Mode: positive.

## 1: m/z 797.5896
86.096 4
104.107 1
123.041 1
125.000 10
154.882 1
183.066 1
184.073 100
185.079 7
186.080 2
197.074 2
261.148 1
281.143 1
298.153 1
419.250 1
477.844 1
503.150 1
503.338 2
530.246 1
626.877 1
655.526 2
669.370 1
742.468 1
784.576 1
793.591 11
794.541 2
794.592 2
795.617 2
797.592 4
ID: Best ion formula, uncertain: C45H83NO8P+. Eluted at 13.5 min.

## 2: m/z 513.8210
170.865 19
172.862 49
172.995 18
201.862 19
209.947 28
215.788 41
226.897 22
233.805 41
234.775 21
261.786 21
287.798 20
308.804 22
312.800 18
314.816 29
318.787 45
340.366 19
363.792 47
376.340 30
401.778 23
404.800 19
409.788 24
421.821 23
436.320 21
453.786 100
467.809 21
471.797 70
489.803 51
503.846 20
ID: Likely inorganic or metal-containing ion. Estimated probability 0.65. Eluted at 15.0 min.

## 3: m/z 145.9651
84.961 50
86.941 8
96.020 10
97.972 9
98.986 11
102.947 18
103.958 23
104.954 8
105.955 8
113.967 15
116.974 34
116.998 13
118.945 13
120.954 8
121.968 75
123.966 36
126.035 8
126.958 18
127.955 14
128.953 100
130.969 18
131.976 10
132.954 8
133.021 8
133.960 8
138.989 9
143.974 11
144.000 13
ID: Likely inorganic or metal-containing ion. Estimated probability 0.65. Eluted at 15.0 min.

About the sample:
Source: Homo sapiens
Acquired on: maXis 4G
Preparation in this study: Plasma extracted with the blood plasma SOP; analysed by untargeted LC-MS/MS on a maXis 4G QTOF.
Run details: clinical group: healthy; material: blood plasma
Study: Nobel twin study blood plasma
Keywords: blood, serum, twins, NAFLD, Cirrhosis
Repository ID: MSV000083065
